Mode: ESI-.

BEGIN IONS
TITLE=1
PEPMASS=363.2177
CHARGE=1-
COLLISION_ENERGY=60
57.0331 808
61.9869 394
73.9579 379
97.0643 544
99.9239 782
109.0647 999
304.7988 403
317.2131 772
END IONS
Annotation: The ion is C21H31O5-. It comes off at 250 s.

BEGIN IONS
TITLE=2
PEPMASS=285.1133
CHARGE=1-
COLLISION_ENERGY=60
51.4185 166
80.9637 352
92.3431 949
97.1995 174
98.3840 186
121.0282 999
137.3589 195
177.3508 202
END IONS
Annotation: Likely formula C17H18O4 ([M-H]-, ion C17H17O4-). Much of the strong signal is not assigned to this ion. It comes off at 239 s.

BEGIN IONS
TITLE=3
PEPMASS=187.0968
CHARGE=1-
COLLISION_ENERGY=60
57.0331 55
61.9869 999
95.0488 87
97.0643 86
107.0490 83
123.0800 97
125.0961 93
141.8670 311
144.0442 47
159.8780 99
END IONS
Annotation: Ion formula probably C9H15O4-. Much of the strong signal is not assigned to this ion. It comes off at 231 s.

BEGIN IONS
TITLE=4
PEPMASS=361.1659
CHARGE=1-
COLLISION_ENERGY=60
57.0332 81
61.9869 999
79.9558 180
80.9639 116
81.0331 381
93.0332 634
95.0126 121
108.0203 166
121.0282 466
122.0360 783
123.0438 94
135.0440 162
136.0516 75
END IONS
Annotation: The ion is C20H25O6-. It comes off at 237 s.

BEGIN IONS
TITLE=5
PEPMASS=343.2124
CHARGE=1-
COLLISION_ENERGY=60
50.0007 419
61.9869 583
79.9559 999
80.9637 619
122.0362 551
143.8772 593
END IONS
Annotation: Ion formula probably C18H31O6-. This scan alone may not settle the call. Much of the strong signal is not assigned to this ion. It comes off at 250 s.

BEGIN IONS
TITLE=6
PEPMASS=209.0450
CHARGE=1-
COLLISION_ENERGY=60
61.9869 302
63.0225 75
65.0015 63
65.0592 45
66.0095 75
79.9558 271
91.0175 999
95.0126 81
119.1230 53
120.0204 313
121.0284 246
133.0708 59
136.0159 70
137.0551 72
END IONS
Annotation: Ion formula probably C10H9O5-. It comes off at 216 s.

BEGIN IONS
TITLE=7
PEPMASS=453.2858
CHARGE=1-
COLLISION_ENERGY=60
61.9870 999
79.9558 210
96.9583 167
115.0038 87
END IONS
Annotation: The ion is C25H41O7-. This scan alone may not settle the call. Much of the strong signal is not assigned to this ion. It comes off at 239 s.

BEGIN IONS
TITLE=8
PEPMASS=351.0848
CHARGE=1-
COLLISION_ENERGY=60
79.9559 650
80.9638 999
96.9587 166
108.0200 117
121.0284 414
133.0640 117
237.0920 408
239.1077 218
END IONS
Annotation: Ion formula probably C18H16NaO6-. Another ion of the same compound would help confirm this. Much of the strong signal is not assigned to this ion. It comes off at 228 s.

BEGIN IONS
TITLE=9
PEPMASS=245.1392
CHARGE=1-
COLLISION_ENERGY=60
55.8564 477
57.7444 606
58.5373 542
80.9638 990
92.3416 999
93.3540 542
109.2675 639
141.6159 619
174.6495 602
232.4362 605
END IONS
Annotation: The ion is C12H21O5-. This scan alone may not settle the call. Much of the strong signal is not assigned to this ion. It comes off at 227 s.

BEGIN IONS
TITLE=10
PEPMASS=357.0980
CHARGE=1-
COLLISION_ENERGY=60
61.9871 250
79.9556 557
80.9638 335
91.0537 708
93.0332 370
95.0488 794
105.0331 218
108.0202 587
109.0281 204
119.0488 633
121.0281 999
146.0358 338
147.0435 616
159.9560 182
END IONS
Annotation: Ion formula probably C19H17O7-. It comes off at 229 s.

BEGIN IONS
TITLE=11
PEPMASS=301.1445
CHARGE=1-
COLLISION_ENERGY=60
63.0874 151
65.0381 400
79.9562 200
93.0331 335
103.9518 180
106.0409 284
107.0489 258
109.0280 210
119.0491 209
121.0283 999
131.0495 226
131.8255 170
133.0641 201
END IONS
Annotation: [M-H]- of C18H22O4, probably Enterodiol, OCC(Cc1cccc(O)c1)C(CO)Cc1cccc(O)c1. It comes off at 241 s.

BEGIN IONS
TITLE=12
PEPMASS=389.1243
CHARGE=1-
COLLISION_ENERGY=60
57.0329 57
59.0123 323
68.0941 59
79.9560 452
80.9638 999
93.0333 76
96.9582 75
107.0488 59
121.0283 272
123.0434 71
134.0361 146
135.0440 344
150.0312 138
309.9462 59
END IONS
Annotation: Ion formula probably C20H21O8-. Another ion of the same compound would help confirm this. Much of the strong signal is not assigned to this ion. The spectrum may be mixed. It comes off at 239 s.

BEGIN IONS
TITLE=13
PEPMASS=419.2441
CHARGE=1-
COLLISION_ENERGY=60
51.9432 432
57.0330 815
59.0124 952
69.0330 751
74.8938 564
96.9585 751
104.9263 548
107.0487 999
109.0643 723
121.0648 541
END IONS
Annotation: Ion formula probably C24H35O6-. Much of the strong signal is not assigned to this ion. The spectrum may be mixed. It comes off at 244 s.

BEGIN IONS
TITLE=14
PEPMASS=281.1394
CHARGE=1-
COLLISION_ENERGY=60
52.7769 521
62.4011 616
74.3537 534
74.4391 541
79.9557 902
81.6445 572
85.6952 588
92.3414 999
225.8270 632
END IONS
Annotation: Ion formula probably C15H21O5-. This scan alone may not settle the call. Much of the strong signal is not assigned to this ion. It comes off at 253 s.

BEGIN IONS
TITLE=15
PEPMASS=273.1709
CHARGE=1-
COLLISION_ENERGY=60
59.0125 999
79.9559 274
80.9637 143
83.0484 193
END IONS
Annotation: Ion formula probably C14H25O5-. It comes off at 229 s.

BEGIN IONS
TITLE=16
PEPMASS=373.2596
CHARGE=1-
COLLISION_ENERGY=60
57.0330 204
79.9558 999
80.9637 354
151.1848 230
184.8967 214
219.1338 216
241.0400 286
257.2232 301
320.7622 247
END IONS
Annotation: Ion formula probably C20H37O6-. This scan alone may not settle the call. Much of the strong signal is not assigned to this ion. It comes off at 254 s.

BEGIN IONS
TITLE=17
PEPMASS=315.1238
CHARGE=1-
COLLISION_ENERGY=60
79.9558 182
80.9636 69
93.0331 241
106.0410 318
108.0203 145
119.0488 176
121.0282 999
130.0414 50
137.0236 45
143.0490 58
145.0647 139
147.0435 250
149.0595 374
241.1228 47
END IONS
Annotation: Ion formula probably C18H19O5-. It comes off at 222 s.

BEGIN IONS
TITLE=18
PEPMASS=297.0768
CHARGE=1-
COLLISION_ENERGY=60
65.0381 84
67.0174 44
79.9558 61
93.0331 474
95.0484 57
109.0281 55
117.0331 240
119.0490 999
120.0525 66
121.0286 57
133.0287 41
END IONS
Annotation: Ion formula probably C17H13O5-. Another ion of the same compound would help confirm this. It comes off at 233 s.

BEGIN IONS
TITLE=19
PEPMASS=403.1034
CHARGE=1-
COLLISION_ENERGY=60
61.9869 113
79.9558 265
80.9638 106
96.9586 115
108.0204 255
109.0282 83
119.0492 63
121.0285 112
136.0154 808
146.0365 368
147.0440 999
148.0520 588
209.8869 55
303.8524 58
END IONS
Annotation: Ion formula probably C20H19O9-. Another ion of the same compound would help confirm this. It comes off at 220 s.

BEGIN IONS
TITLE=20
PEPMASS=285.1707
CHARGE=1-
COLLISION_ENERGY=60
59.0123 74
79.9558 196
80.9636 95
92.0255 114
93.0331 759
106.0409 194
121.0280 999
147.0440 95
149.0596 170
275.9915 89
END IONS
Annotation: Ion formula probably C15H25O5-. This scan alone may not settle the call. Much of the strong signal is not assigned to this ion. The spectrum may be mixed. It comes off at 224 s.

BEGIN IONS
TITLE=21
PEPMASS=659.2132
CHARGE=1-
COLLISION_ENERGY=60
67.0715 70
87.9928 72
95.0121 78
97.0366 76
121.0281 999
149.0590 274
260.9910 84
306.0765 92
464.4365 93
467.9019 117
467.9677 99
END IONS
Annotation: Ion formula probably C36H35O12-. It comes off at 227 s.

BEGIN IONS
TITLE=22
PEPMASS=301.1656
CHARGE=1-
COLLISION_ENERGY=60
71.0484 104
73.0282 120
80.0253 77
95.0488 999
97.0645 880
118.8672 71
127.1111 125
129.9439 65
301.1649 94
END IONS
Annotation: Likely formula C15H26O6 ([M-H]-, ion C15H25O6-). It comes off at 218 s.

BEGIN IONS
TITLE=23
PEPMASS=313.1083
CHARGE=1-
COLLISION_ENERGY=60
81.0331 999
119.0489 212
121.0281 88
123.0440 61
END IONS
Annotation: The ion is C18H17O5-. It comes off at 242 s.

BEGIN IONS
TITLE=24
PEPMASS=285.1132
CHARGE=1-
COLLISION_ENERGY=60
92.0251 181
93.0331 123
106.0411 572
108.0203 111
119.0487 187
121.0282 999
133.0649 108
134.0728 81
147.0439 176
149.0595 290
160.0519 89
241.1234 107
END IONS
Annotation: Ion formula probably C17H17O4-. It comes off at 226 s.

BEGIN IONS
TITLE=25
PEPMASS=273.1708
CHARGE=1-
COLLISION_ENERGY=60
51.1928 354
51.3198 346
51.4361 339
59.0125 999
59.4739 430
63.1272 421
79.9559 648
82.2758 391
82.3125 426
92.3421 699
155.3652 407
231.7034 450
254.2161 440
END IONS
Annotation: Ion formula probably C14H25O5-. Much of the strong signal is not assigned to this ion. It comes off at 244 s.

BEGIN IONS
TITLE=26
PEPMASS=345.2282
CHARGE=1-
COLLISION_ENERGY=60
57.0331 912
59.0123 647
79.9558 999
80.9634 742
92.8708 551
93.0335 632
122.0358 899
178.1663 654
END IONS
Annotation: Ion formula probably C18H33O6-. This scan alone may not settle the call. Much of the strong signal is not assigned to this ion. It comes off at 237 s.

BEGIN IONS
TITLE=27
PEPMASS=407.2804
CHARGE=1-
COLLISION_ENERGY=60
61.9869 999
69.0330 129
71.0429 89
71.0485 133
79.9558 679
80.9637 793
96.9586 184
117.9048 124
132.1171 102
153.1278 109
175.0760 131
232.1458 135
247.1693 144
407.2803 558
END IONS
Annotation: Ion formula probably C24H39O5-. This scan alone may not settle the call. Much of the strong signal is not assigned to this ion. It comes off at 235 s.

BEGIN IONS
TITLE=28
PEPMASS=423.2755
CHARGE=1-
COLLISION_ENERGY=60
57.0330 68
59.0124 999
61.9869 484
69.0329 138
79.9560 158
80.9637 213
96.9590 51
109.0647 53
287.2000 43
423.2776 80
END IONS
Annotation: Ion formula probably C24H39O6-. This scan alone may not settle the call. It comes off at 237 s.

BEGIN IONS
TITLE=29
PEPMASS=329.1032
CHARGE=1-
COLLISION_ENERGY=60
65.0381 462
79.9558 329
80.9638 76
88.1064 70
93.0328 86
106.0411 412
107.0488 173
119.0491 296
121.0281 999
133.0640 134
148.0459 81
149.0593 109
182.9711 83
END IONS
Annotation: Ion formula probably C18H17O6-. It comes off at 235 s.

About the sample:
Organism or sample type: Rattus norvegicus
Acquired on: Thermo Q Exactive Orbitrap
Run details: treatment: Rhododendron molle extract; health: CCl4-induced liver fibrosis; time: 2 weeks; material: feces; dose: 0.07875 g/kg body weight; chromatography: Reversed phase; ACQUITY UPLC HSS T3 (100 x 2.1mm, 1.8um)
Study: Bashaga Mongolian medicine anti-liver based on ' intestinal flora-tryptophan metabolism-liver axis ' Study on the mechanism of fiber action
